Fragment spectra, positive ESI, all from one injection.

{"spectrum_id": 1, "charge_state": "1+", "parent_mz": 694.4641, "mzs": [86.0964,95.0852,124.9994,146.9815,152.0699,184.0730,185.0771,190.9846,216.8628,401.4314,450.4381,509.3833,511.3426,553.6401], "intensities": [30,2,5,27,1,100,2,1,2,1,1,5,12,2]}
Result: Likely the lipid PC 27:1;O2 (C35H69NO10P, [M]+). Confidence 0.89. RT = 7.2 min.
Annotated peaks: 86.0964 C5H12N+; 124.9994 C2H6O4P+; 184.0730 C5H15NO4P+; 509.3833 C30H53O6+

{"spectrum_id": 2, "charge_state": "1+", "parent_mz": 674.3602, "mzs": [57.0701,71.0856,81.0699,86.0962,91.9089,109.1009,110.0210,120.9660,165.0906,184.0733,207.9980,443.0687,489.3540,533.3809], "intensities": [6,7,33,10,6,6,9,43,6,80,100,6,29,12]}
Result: A weak lead: PS 25:1;O, C31H58NO11P, [M+Na]+. Another ion of the same compound would help confirm this. Confidence 0.62. RT = 7.4 min.
Annotated peaks: 57.0701 C4H9+; 71.0856 C5H11+; 81.0699 C6H9+; 86.0962 C5H12N+; 109.1009 C8H13+; 110.0210 C3H5NNaO2+; 165.0906 C10H13O2+; 207.9980 C3H8NNaO6P+; 489.3540 C28H50NaO5+; 533.3809 C30H54NaO6+

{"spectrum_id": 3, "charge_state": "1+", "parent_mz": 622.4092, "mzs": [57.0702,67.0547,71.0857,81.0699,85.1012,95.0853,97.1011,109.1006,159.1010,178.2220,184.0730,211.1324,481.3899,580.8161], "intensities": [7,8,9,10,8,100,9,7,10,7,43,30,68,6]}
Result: Formula candidates: C38H56NO6+ (score 0.74, explains 83%). Assuming C38H56NO6+: main product ions: 211.1324 C12H19O3+, 159.1010 C8H15O3+, 109.1006 C8H13+, 97.1011 C7H13+, 95.0853 C7H11+, 85.1012 C6H13+, 81.0699 C6H9+, 71.0857 C5H11+, 67.0547 C5H7+, 57.0702 C4H9+. RT = 7.6 min

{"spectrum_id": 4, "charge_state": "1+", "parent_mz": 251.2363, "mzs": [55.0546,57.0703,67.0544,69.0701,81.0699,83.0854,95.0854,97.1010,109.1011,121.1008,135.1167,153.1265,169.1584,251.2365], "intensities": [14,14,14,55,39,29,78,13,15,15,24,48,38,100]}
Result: C17H31O+; most likely C17H30O as [M+H]+. No structure assigned. Likely class: Organooxygen compounds. Confidence 0.83. RT = 7.9 min.
Annotated peaks: 55.0546 C4H7+; 57.0703 C4H9+; 67.0544 C5H7+; 69.0701 C5H9+; 81.0699 C6H9+; 83.0854 C6H11+; 95.0854 C7H11+; 97.1010 C7H13+; 109.1011 C8H13+; 121.1008 C9H13+; 135.1167 C10H15+; 153.1265 C10H17O+; 169.1584 C11H21O+; 251.2365 precursor
Ranked candidates for C17H30O [M+H]+: CCCCCCCCC(=O)C=CC1CCCCC1 (in silico): 0.11; other: 0.89

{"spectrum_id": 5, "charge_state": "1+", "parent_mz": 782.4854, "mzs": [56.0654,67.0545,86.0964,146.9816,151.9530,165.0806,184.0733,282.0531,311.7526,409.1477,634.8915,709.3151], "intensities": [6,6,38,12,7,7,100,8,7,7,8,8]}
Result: Fragments with one fitting formula: 86.0964 C5H12N+, 67.0545 C5H7+. RT = 8.3 min

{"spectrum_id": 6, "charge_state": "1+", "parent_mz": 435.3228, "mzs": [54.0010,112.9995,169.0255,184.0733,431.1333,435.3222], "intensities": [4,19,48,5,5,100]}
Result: Formula candidates: C23H48O5P+ (score 0.10, explains 77%). RT = 8.3 min

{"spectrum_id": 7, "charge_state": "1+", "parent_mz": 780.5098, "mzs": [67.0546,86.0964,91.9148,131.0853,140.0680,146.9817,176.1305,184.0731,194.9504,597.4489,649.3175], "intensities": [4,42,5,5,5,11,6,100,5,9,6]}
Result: Fragments with one fitting formula: 131.0853 C10H11+, 86.0964 C5H12N+. RT = 8.4 min

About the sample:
Organism: Mus musculus
MS platform: Q Exactive
Preparation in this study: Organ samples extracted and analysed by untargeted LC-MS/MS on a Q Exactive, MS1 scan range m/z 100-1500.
Sex: female
Material: lung
Study: ABX 3D Mouse Plates 22-28
